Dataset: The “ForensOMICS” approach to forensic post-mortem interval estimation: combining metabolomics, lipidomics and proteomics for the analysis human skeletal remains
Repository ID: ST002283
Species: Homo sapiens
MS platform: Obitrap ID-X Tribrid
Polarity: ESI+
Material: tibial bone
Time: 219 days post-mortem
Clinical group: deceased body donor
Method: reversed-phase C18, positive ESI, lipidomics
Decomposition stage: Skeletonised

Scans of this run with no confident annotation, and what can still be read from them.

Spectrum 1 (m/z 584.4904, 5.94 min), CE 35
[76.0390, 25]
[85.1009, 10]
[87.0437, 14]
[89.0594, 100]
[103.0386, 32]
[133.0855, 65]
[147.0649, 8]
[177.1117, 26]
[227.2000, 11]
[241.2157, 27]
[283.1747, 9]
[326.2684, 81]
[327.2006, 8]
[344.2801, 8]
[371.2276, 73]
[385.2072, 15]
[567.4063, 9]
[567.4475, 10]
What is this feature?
Fragments with one fitting formula: 147.0649 C6H11O4+, 103.0386 C4H7O3+, 89.0594 C4H9O2+, 87.0437 C4H7O2+, 85.1009 C6H13+, 76.0390 C2H6NO2+.

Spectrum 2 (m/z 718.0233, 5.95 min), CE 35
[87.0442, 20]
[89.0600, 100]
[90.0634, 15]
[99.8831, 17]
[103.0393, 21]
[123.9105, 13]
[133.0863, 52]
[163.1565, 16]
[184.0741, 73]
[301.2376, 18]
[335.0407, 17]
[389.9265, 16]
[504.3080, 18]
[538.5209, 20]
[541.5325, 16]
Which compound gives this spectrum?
Fragments with one fitting formula: 103.0393 C4H7O3+, 89.0600 C4H9O2+, 87.0442 C4H7O2+.

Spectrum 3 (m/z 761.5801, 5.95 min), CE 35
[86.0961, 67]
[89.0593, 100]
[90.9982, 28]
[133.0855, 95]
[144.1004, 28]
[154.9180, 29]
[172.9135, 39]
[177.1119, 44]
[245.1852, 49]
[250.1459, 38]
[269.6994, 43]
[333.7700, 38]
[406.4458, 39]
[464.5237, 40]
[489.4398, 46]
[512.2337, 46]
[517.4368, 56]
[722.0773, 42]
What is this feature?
Ion formula probably C41H82N2O8P+. This ion alone may not settle the call. Confidence 0.82.
Fragment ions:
- 517.4368: C30H62O4P+
- 250.1459: C17H18N2+•
- 245.1852: C12H25N2O3+
- 86.0961: C5H12N+

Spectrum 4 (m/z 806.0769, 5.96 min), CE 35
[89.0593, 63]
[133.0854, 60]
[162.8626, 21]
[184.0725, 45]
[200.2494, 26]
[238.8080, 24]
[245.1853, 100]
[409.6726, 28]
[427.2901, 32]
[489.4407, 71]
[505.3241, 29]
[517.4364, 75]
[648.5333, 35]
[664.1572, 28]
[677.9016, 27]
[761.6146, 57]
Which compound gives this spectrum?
Fragments with one fitting formula: 89.0593 C4H9O2+. The spectrum may be mixed.

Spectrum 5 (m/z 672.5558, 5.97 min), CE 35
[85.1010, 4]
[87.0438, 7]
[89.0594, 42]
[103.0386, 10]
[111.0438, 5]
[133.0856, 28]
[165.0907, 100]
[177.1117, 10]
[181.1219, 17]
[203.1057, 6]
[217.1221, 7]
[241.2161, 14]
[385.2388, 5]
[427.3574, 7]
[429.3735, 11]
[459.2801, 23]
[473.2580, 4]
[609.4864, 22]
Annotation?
Fragments with one fitting formula: 165.0907 C10H13O2+, 103.0386 C4H7O3+, 89.0594 C4H9O2+, 87.0438 C4H7O2+. The spectrum may be mixed.

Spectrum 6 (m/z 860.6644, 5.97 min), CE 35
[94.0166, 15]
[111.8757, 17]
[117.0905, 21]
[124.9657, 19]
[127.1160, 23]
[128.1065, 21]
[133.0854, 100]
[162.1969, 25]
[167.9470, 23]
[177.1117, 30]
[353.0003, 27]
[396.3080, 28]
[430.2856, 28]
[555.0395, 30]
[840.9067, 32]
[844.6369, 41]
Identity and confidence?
Ion formula probably C44H94NO14+. A better scan would help confirm this.

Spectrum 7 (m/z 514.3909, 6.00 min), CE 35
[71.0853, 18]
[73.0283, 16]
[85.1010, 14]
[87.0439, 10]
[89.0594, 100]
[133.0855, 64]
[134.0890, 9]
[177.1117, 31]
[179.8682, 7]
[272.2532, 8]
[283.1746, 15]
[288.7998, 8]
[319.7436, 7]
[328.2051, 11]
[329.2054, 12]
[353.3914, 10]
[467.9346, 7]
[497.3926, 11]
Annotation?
Fragments with one fitting formula: 89.0594 C4H9O2+, 87.0439 C4H7O2+, 85.1010 C6H13+, 73.0283 C3H5O2+, 71.0853 C5H11+. The spectrum may be mixed.

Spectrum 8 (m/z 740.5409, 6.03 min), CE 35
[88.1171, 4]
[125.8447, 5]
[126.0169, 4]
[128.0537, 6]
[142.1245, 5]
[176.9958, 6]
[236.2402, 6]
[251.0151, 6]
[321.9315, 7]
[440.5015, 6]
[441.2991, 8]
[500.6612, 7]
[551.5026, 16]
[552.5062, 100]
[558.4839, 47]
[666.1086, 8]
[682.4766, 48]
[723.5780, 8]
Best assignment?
Ion formula C38H79NO10P+; adduct and structure open. A better scan would help confirm this. Confidence 0.93. The spectrum may be mixed.
Fragment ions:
- 551.5026: C35H67O4+
- 251.0151: C4H12O10P+

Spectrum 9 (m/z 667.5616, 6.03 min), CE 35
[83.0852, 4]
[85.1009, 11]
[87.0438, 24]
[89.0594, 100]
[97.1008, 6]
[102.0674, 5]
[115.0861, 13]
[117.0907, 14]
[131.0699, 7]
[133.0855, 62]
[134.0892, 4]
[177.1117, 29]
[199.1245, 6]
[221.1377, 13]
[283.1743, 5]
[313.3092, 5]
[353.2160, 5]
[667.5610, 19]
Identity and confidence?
Fragments with one fitting formula: 131.0699 C6H11O3+, 117.0907 C6H13O2+, 115.0861 C5H11N2O+, 97.1008 C7H13+, 89.0594 C4H9O2+, 87.0438 C4H7O2+, 85.1009 C6H13+. The spectrum may be mixed.

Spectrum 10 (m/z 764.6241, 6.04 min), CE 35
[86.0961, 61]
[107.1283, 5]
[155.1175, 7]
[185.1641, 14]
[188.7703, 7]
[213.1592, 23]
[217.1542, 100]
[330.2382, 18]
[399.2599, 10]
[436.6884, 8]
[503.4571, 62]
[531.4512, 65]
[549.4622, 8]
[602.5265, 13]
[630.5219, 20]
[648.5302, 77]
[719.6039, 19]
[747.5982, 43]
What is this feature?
Ion formula probably C43H82N5O6+. Confidence 0.53.
Fragment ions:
- 747.5982: C43H79N4O6+ (loss of NH3)
- 719.6039: C42H79N4O5+ (loss of CH3NO)
- 648.5302: C38H70N3O5+
- 549.4622: C33H61N2O4+
- 531.4512: C33H59N2O3+
- 503.4571: C32H59N2O2+
- 399.2599: C19H35N4O5+
- 330.2382: C16H32N3O4+
- 217.1542: C10H21N2O3+
- 213.1592: C11H21N2O2+
- 185.1641: C10H21N2O+
- 155.1175: C8H15N2O+
- 86.0961: C5H12N+

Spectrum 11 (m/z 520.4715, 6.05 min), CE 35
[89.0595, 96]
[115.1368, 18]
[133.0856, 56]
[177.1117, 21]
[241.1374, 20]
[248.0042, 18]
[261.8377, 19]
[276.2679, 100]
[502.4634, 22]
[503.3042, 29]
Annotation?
Fragments with one fitting formula: 89.0595 C4H9O2+. The spectrum may be mixed.

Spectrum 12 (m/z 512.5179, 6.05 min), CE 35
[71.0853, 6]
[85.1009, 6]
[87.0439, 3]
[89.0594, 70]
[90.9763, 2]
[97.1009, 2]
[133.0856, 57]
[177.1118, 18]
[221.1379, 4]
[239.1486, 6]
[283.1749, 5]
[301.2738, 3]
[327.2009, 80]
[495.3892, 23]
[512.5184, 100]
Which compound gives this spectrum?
Fragments with one fitting formula: 89.0594 C4H9O2+, 85.1009 C6H13+, 71.0853 C5H11+. The spectrum may be mixed.

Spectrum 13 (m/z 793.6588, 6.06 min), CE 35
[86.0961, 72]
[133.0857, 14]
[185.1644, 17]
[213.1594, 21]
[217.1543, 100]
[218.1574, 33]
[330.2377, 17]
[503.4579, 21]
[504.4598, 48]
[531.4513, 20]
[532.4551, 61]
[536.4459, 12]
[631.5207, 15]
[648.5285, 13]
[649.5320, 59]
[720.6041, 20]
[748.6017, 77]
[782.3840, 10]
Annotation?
Losses from the precursor: C2H7N to 748.6017. Fragments with one fitting formula: 86.0961 C5H12N+.

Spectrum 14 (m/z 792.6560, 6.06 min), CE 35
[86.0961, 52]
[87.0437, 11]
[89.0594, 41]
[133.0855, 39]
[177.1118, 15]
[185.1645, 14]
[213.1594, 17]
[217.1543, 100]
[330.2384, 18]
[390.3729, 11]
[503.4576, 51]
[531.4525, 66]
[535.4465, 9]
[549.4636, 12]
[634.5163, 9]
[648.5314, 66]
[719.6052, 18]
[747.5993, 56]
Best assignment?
Losses from the precursor: C2H7N to 747.5993. Fragments with one fitting formula: 89.0594 C4H9O2+, 87.0437 C4H7O2+, 86.0961 C5H12N+. The spectrum may be mixed.

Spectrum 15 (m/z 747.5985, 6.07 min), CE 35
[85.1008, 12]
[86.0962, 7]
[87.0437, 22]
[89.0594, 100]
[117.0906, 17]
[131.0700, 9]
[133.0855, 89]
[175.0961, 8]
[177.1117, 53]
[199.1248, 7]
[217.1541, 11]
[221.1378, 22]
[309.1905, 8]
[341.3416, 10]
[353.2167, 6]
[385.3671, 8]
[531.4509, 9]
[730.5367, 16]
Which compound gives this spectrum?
Fragments with one fitting formula: 131.0700 C6H11O3+, 117.0906 C6H13O2+, 89.0594 C4H9O2+, 87.0437 C4H7O2+, 86.0962 C5H12N+, 85.1008 C6H13+. The spectrum may be mixed.

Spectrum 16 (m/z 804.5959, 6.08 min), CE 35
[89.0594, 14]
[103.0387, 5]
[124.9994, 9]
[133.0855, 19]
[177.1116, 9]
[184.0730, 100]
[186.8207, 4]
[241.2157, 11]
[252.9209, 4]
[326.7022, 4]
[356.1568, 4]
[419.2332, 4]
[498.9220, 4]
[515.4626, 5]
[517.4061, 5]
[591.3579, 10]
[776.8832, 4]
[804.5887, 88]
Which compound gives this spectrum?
Fragments with one fitting formula: 103.0387 C4H7O3+, 89.0594 C4H9O2+.

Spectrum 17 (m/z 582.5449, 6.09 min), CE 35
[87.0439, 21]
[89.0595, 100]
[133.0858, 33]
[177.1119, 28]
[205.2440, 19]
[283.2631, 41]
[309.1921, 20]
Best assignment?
Ion formula probably C36H72NO4+. Confidence 0.73. The spectrum may be mixed.
Fragment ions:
- 283.2631: C18H35O2+
- 87.0439: C4H7O2+

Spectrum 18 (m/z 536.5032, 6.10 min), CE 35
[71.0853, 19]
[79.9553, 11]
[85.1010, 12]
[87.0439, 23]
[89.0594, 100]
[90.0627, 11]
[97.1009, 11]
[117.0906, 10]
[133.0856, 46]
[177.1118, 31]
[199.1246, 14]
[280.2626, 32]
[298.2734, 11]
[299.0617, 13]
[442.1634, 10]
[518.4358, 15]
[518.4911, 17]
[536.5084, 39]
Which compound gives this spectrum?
Losses from the precursor: H2O to 518.4911. Fragments with one fitting formula: 117.0906 C6H13O2+, 97.1009 C7H13+, 89.0594 C4H9O2+, 87.0439 C4H7O2+, 85.1010 C6H13+, 71.0853 C5H11+.

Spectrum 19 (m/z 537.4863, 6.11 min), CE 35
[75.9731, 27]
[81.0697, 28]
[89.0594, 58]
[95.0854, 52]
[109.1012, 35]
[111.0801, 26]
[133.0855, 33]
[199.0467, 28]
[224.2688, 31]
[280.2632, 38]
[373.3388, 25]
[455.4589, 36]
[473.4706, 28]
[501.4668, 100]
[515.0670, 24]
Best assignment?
Ion formula probably C34H65O4+. Confidence 0.74.
Fragment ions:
- 501.4668: C34H61O2+ (loss of 2 H2O)
- 473.4706: C33H61O+ (loss of CH2O2 + H2O)
- 455.4589: C33H59+ (loss of CH6O4)
- 111.0801: C7H11O+
- 109.1012: C8H13+
- 95.0854: C7H11+
- 81.0697: C6H9+

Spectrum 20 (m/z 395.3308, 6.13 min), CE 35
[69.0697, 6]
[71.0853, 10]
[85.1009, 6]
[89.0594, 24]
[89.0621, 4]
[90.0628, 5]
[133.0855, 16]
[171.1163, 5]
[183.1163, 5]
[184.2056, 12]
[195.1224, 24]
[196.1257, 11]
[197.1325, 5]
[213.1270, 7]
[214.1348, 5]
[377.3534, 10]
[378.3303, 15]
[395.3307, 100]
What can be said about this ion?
Fragments with one fitting formula: 171.1163 C13H15+, 89.0594 C4H9O2+, 85.1009 C6H13+, 71.0853 C5H11+, 69.0697 C5H9+.

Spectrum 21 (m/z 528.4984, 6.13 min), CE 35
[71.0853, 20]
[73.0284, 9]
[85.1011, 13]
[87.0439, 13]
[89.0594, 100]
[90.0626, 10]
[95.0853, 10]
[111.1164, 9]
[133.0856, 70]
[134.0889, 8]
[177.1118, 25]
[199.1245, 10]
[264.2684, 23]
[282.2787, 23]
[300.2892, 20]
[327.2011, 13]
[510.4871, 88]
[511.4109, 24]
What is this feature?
Likely formula C32H65NO4 ([M+H]+, ion C32H66NO4+). Confidence 0.94. The spectrum may be mixed.
Fragment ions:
- 510.4871: C32H64NO3+ (loss of H2O)
- 300.2892: C18H38NO2+
- 282.2787: C18H36NO+
- 264.2684: C18H34N+
- 111.1164: C8H15+
- 95.0853: C7H11+
- 87.0439: C4H7O2+
- 85.1011: C6H13+
- 73.0284: C3H5O2+
- 71.0853: C5H11+

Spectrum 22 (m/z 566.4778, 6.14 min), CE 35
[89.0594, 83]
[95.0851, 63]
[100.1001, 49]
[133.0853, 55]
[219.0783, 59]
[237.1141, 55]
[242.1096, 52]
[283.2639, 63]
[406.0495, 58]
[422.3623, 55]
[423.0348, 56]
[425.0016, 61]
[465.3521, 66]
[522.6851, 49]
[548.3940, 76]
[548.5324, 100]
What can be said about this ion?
Ion formula probably C34H64NO5+. A better scan would help confirm this.

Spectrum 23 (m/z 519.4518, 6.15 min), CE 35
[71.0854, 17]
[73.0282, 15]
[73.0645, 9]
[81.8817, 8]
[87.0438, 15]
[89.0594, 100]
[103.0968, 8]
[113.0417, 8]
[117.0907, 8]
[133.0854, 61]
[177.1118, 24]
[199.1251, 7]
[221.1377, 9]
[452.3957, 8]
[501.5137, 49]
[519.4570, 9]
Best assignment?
Fragments with one fitting formula: 117.0907 C6H13O2+, 89.0594 C4H9O2+, 87.0438 C4H7O2+, 73.0645 C4H9O+, 73.0282 C3H5O2+, 71.0854 C5H11+. The spectrum may be mixed.

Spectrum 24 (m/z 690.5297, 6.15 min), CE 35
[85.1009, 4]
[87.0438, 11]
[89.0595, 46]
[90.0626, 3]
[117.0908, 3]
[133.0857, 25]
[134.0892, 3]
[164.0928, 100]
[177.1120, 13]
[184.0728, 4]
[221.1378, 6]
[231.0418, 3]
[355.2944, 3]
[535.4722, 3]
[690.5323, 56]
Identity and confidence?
Ion formula probably C41H72NO7+. This ion alone may not settle the call. The spectrum may be mixed.

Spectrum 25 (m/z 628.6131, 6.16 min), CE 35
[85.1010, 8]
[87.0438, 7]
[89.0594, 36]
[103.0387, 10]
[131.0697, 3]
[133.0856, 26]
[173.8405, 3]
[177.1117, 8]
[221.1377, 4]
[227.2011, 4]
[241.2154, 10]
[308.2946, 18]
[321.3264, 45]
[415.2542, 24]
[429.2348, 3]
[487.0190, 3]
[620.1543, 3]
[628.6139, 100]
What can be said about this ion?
Ion formula probably C41H78N3O+. A better scan would help confirm this. The spectrum may be mixed.
